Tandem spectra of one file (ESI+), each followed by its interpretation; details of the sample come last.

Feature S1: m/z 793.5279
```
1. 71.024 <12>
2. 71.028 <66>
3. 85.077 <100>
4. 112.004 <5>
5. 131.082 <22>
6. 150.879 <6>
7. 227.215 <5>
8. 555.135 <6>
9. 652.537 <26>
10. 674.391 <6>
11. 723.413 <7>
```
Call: By mass alone: 131.082 C5H11N2O2+, 85.077 C4H9N2+, 71.024 C2H3N2O+. It comes off at 1543 s.

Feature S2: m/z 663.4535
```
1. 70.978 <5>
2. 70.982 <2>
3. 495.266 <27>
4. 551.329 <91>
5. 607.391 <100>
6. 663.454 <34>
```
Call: [M+H]+ of C42H63O4P, probably Tris(2,4-di-tert-butylphenyl)phosphate, CC(C)(C)c1ccc(OP(=O)(Oc2ccc(C(C)(C)C)cc2C(C)(C)C)Oc2ccc(C(C)(C)C)cc2C(C)(C)C)c(C(C)(C)C)c1. It comes off at 1543 s.
Fragment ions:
- 495.266: C30H40O4P+ (loss of C12H24)
- 551.329: C34H48O4P+ (loss of C8H16)
- 607.391: C38H56O4P+ (loss of C4H8)
- 663.454: C42H64O4P+ precursor
Chance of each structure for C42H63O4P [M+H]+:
- Tris(2,4-di-tert-butylphenyl)phosphate, CC(C)(C)c1ccc(OP(=O)(Oc2ccc(C(C)(C)C)cc2C(C)(C)C)Oc2ccc(C(C)(C)C)cc2C(C)(C)C)c(C(C)(C)C)c1, p=77%
- not listed, p=23%

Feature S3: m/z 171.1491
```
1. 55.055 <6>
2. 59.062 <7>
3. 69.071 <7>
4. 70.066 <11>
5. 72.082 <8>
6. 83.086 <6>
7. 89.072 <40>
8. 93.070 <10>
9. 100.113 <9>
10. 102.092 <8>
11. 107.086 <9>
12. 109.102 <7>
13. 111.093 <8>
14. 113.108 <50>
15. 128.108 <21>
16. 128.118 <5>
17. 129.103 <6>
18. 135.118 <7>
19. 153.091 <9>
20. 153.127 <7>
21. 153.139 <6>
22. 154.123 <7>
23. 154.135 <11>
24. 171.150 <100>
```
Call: C9H19N2O+; most likely C9H18N2O as [M+H]+. No structure assigned. It comes off at 1545 s.
Fragment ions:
- 55.055: C4H7+ (loss of C5H12N2O)
- 69.071: C5H9+ (loss of C4H10N2O)
- 70.066: C4H8N+ (loss of C5H11NO)
- 83.086: C6H11+ (loss of C3H8N2O)
- 89.072: C3H9N2O+ (loss of C6H10)
- 93.070: C7H9+ (loss of C2H10N2O)
- 100.113: C6H14N+ (loss of C3H5NO)
- 102.092: C5H12NO+ (loss of C4H7N)
- 107.086: C8H11+ (loss of CH8N2O)
- 109.102: C8H13+ (loss of CH6N2O)
- 111.093: C6H11N2+ (loss of C3H8O)
- 113.108: C6H13N2+ (loss of C3H6O)
- 128.108: C7H14NO+ (loss of C2H5N)
- 129.103: C6H13N2O+ (loss of C3H6)
- 153.139: C9H17N2+ (loss of H2O)
- 154.123: C9H16NO+ (loss of NH3)
- 171.150: C9H19N2O+ precursor

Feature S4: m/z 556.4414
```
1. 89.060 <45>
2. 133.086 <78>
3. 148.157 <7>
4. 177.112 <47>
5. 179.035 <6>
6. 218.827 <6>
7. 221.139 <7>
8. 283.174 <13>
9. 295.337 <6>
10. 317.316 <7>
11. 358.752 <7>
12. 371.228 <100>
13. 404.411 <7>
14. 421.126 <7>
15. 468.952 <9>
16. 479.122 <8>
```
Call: [M+NH4]+ of C28H58O9; probably Octaethylene glycol monododecyl ether, CCCCCCCCCCCCOCCOCCOCCOCCOCCOCCOCCOCCO or a near isomer. It comes off at 1545 s.
Fragment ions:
- 89.060: C4H9O2+
- 133.086: C6H13O3+
- 177.112: C8H17O4+
- 221.139: C10H21O5+
- 295.337: C21H43+
- 371.228: C16H35O9+ (loss of C12H27N)
Chance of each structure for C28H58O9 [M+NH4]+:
- Octaethylene glycol monododecyl ether, CCCCCCCCCCCCOCCOCCOCCOCCOCCOCCOCCOCCO, p=73%
- not listed, p=27%

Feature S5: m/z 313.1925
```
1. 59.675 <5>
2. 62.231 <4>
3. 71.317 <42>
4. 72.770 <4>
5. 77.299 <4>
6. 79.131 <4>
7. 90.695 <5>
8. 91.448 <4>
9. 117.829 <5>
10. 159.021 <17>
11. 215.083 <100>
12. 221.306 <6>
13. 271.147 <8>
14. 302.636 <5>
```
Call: C17H30O3P+; most likely C17H29O3P as [M+H]+. No structure assigned. It comes off at 1546 s.
Fragment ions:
- 159.021: C6H8O3P+ (loss of C11H22)
- 215.083: C10H16O3P+ (loss of C7H14)
- 271.147: C14H24O3P+ (loss of C3H6)

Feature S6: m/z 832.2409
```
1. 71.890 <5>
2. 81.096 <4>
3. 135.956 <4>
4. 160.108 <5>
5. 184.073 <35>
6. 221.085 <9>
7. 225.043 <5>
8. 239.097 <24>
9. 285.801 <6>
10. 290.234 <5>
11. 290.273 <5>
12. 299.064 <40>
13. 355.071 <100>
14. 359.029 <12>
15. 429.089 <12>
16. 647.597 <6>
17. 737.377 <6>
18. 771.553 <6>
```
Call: Reads as siloxane background ion. It comes off at 1547 s.

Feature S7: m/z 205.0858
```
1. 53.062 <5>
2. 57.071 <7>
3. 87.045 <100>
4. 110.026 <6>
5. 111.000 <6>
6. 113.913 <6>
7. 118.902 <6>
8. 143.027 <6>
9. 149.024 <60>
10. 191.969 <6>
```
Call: [M+H-H2O]+ of C12H14O4; best candidate, uncertain: Monobutyl phthalate, CCCCOC(=O)c1ccccc1C(=O)O. This scan alone may not settle the call. It comes off at 1549 s.
Fragment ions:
- 57.071: C4H9+ (loss of C8H4O3)
- 87.045: C4H7O2+ (loss of C8H6O)
- 149.024: C8H5O3+ (loss of C4H8)
Chance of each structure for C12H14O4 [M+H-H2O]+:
- Monobutyl phthalate, CCCCOC(=O)c1ccccc1C(=O)O, p=62%
- not listed, p=38%

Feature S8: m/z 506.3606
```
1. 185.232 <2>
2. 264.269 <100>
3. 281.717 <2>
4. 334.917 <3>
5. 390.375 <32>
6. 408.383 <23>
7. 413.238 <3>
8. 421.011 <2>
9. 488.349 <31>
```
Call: Tentatively the lipid CerP 26:1;O2 (C26H52NO6P, [M+H]+). Another ion of the same compound would help confirm this. It comes off at 1549 s.
Fragment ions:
- 264.269: C18H34N+
- 408.383: C26H50NO2+ (loss of H3PO4)
- 488.349: C26H51NO5P+ (loss of H2O)

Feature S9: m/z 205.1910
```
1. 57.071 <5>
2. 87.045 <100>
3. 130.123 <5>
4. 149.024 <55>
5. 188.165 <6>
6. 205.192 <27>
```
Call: Tentative composition C10H25N2O2+. Another ion of the same compound would help confirm this. It comes off at 1550 s.
Fragment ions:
- 57.071: C4H9+ (loss of C6H16N2O2)
- 87.045: C4H7O2+ (loss of C6H18N2)
- 130.123: C7H16NO+ (loss of C3H9NO)
- 188.165: C10H22NO2+ (loss of NH3)
- 205.192: C10H25N2O2+ precursor

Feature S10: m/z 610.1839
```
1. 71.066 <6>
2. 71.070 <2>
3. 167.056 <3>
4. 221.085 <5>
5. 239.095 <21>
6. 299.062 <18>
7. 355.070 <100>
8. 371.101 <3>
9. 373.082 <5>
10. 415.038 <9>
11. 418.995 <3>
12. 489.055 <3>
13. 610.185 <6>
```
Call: Reads as siloxane background ion. It comes off at 1554 s.

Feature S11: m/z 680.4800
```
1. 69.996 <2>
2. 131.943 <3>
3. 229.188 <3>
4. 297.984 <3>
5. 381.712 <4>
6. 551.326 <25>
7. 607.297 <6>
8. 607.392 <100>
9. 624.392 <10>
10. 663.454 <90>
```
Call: [M+NH4]+ of C42H63O4P; best candidate, uncertain: Tris(2,4-di-tert-butylphenyl)phosphate, CC(C)(C)c1ccc(OP(=O)(Oc2ccc(C(C)(C)C)cc2C(C)(C)C)Oc2ccc(C(C)(C)C)cc2C(C)(C)C)c(C(C)(C)C)c1. This scan alone may not settle the call. It comes off at 1555 s.
Fragment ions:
- 551.326: C34H48O4P+ (loss of C8H19N)
- 607.392: C38H56O4P+ (loss of C4H11N)
- 663.454: C42H64O4P+ (loss of NH3)
Chance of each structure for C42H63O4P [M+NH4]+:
- Tris(2,4-di-tert-butylphenyl)phosphate, CC(C)(C)c1ccc(OP(=O)(Oc2ccc(C(C)(C)C)cc2C(C)(C)C)Oc2ccc(C(C)(C)C)cc2C(C)(C)C)c(C(C)(C)C)c1, p=68%
- tris(3,5-ditert-butylphenyl) phosphate, CC(C)(C)c1cc(OP(=O)(Oc2cc(C(C)(C)C)cc(C(C)(C)C)c2)Oc2cc(C(C)(C)C)cc(C(C)(C)C)c2)cc(C(C)(C)C)c1, p=3%
- not listed, p=29%

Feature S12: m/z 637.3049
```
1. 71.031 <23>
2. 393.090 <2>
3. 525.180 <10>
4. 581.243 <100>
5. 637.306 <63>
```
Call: Tentative composition C33H51O8P2+. Another ion of the same compound would help confirm this. It comes off at 1555 s.
Fragment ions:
- 525.180: C25H35O8P2+ (loss of C8H16)
- 581.243: C29H43O8P2+ (loss of C4H8)
- 637.306: C33H51O8P2+ precursor

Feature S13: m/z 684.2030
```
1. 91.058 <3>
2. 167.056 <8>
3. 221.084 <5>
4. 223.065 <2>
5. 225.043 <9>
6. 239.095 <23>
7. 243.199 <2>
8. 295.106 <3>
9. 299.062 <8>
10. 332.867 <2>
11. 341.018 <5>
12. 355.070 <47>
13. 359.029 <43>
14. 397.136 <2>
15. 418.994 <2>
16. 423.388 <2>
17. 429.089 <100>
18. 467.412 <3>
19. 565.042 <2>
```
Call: Reads as siloxane background ion. It comes off at 1556 s.

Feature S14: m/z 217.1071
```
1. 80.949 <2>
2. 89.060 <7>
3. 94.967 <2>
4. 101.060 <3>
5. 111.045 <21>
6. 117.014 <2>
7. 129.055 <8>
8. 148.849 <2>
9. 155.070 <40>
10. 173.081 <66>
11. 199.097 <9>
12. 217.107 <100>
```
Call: C10H17O5+; most likely C10H16O5 as [M+H]+. No structure assigned. This scan alone may not settle the call. It comes off at 1556 s.
Fragment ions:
- 89.060: C4H9O2+ (loss of C6H8O3)
- 101.060: C5H9O2+ (loss of C5H8O3)
- 111.045: C6H7O2+ (loss of C4H10O3)
- 129.055: C6H9O3+ (loss of C4H8O2)
- 155.070: C8H11O3+ (loss of C2H6O2)
- 173.081: C8H13O4+ (loss of C2H4O)
- 199.097: C10H15O4+ (loss of H2O)
- 217.107: C10H17O5+ precursor
Chance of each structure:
- Lactone G (AA-DEG), O=C1CCCCC(=O)OCCOCCO1 as [M+H]+, p=23%
- bis(2-hydroxyethyl) hexanedioate, O=C(CCCCC(=O)OCCO)OCCO as [M+H-H2O]+, p=4%
- not listed, p=73%

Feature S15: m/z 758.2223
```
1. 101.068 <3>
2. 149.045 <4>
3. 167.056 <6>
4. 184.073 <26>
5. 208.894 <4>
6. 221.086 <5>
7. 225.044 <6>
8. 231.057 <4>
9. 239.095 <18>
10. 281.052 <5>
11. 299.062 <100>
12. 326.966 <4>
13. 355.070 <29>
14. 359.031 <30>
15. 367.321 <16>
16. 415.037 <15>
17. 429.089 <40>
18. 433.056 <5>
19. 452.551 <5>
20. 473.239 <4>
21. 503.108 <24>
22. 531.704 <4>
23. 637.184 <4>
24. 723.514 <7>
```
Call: Reads as siloxane background ion. It comes off at 1561 s.

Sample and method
Sample origin: Mus musculus
MS platform: Q Exactive
Study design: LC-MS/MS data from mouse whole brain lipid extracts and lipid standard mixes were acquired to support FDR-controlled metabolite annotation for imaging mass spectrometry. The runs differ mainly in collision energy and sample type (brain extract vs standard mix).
Preparation in this study: Mouse whole brain chloroform lipid extract diluted 3x; reverse phase LC, Q Exactive, positive electrospray, MS/MS with inclusion list at several collision energies.
Genotype: wild type
Material: whole brain
Extract: chloroform lipid extract, 3x diluted
Project: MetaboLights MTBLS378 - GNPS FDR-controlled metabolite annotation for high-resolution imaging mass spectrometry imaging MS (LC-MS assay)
